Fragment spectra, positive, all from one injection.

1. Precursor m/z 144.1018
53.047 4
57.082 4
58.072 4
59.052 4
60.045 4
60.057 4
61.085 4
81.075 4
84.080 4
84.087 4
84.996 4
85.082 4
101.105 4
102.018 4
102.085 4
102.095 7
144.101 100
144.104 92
Ion formula probably C7H14NO2+. Retention 0.7 min.

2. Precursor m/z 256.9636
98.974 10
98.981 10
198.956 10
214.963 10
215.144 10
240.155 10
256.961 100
Likely inorganic or metal-containing ion. Confidence 0.65. Retention 1.2 min.

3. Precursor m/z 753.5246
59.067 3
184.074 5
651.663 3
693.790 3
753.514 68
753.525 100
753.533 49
Ion formula probably C42H75NO8P+. What was isolated is the M+1 isotope of that ion. Retention 6.8 min.

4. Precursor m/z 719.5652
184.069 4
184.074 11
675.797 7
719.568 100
Ion formula probably C39H80N2O7P+. This scan alone may not settle the call. Retention 6.9 min.

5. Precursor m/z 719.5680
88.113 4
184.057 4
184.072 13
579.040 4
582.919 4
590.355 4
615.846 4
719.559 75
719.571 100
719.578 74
Ion formula probably C39H80N2O7P+. Retention 7.0 min.

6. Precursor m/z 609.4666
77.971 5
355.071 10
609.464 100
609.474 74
Ion formula probably C32H67NO7P+. What was isolated is the M+1 isotope of that ion. Retention 7.1 min.

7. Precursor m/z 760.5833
184.073 12 C5H15NO4P+
758.222 3
760.582 100 C42H83NO8P+ (precursor)
A weak lead: PC 34:1, C42H82NO8P, [M+H]+. Confidence 0.52. Retention 10.9 min.

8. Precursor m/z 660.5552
287.219 7
339.280 13
339.285 23
339.298 13
625.516 10 C41H69O4+
643.524 17 C41H71O5+
660.553 89 C41H74NO5+ (precursor)
660.560 100 C41H74NO5+ (precursor)
The ion is C41H74NO5+. This scan alone may not settle the call. Confidence 0.92. Retention 12.1 min.

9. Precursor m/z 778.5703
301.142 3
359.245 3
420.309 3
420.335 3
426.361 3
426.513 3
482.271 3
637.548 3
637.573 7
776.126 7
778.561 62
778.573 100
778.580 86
Ion formula probably C45H81NO7P+. This scan alone may not settle the call. Retention 13.2 min.

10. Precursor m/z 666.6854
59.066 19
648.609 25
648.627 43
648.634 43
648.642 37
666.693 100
Likely inorganic or metal-containing ion. This scan alone may not settle the call. Confidence 0.74. Retention 14.8 min.

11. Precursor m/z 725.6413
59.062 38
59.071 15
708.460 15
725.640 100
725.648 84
Ion formula probably C43H85N2O6+. Another ion of the same compound would help confirm this. Retention 14.8 min.

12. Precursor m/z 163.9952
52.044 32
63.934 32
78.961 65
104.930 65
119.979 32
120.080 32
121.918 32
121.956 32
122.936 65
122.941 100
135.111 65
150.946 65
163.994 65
Likely inorganic or metal-containing ion. Confidence 0.65. Retention 17.3 min.

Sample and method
Organism: Homo sapiens
Preparation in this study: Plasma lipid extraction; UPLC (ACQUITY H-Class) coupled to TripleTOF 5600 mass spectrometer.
This injection: clinical group: cervical cancer; material: plasma
Dataset: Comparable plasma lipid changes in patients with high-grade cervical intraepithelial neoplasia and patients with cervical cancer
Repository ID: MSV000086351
